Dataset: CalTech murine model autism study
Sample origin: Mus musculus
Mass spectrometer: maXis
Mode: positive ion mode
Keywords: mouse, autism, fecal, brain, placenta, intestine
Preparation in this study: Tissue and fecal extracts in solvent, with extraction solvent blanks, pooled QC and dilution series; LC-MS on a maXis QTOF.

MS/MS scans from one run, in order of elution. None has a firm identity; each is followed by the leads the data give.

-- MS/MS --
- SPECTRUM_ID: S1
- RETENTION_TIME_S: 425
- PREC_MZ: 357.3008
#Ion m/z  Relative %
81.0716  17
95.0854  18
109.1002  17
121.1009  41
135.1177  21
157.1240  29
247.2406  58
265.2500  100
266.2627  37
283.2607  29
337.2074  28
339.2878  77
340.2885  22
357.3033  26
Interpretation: Ion formula C21H41O4+; adduct and structure open. A better scan would help confirm this.

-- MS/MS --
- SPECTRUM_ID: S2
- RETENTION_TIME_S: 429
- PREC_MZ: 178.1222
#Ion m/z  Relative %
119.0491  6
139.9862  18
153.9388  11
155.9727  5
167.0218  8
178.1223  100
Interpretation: Tentative composition C11H16NO+. A better scan would help confirm this.

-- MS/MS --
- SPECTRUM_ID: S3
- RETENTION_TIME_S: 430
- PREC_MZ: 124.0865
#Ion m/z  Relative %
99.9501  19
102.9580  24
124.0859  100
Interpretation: Tentative composition C6H10N3+. A better scan would help confirm this.

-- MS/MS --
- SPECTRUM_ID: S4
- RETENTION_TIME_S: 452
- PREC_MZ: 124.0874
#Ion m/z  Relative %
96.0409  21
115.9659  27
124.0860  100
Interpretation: Tentative composition C6H10N3+. A better scan would help confirm this.

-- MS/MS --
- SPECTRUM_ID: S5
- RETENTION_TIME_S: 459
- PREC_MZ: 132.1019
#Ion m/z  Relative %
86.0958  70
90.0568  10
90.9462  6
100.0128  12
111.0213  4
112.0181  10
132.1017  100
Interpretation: Likely formula C6H13NO2 ([M+H]+, ion C6H14NO2+). Class: Carboxylic acids and derivatives. A better scan would help confirm this. Confidence 0.93.
Fragment ions: m/z 132.1017 precursor; m/z 86.0958 C5H12N+ (CH2O2 lost)
Chance of each structure for C6H13NO2 [M+H]+: Leucine, CC(C)CC(N)C(=O)O: 0.45; Isoleucine, CCC(C)C(N)C(=O)O: 0.09; other: 0.46

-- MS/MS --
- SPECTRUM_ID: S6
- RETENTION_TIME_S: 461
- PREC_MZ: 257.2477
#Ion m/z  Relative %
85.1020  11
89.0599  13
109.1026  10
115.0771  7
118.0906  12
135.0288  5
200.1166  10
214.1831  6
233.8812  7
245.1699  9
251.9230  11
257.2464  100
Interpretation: Ion formula C16H33O2+; adduct and structure open. Possibly formed in the source.

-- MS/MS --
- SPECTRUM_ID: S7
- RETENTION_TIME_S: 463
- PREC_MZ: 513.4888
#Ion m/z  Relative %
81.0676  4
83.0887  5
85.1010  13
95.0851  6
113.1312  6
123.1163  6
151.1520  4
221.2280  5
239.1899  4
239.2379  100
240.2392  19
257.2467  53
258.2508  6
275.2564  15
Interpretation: Tentative composition C32H65O4+. A better scan would help confirm this. Confidence 0.75.
Fragment ions: m/z 257.2467 C16H33O2+; m/z 239.2379 C16H31O+; m/z 123.1163 C9H15+; m/z 95.0851 C7H11+; m/z 85.1010 C6H13+

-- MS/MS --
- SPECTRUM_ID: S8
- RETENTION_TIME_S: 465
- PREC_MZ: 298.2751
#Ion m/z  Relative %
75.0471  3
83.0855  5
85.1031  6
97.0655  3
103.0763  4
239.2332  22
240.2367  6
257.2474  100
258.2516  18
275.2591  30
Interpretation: Ion formula C18H36NO2+; adduct and structure open. A better scan would help confirm this. Confidence 0.91.
Fragment ions: m/z 257.2474 C16H33O2+ (C2H3N lost); m/z 83.0855 C6H11+

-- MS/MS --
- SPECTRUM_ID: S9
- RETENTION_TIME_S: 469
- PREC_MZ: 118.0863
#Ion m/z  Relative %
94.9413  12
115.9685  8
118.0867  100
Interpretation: Tentative composition C5H12NO2+.

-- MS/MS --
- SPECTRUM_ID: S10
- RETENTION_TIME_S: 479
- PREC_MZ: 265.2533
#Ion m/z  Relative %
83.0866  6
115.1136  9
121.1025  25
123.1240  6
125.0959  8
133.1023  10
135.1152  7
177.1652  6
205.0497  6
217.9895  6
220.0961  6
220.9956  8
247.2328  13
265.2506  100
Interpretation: Fragments with one fitting formula: 125.0959 C8H13O+.

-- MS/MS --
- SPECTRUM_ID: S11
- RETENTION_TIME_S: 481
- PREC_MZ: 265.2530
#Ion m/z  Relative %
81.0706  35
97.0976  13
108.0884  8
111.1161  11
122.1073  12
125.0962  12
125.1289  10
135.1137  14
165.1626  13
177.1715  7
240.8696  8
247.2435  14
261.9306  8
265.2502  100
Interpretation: Mass differences fit H2O to 247.2435. Fragments with one fitting formula: 125.0962 C8H13O+.

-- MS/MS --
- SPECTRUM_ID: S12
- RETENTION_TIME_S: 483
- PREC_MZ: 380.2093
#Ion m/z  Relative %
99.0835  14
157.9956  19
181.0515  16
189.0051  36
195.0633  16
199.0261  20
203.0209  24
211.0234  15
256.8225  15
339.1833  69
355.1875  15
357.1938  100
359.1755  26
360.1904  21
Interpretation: No annotation.

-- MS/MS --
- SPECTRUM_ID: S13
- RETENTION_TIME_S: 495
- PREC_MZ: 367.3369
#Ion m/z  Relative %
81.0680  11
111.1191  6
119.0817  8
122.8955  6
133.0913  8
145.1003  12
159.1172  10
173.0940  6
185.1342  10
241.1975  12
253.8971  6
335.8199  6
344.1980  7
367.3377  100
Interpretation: Tentative composition C27H43+. A better scan would help confirm this.

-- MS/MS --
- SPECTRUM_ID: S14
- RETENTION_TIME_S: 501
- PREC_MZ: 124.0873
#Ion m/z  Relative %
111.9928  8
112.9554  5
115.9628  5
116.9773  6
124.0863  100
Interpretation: Ion formula C6H10N3+; adduct and structure open. A better scan would help confirm this.

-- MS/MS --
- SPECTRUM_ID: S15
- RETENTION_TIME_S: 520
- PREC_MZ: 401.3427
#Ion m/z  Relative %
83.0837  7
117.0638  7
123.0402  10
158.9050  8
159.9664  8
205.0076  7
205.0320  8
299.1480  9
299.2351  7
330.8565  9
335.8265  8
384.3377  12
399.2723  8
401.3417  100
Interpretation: Tentative composition C27H45O2+. A better scan would help confirm this.
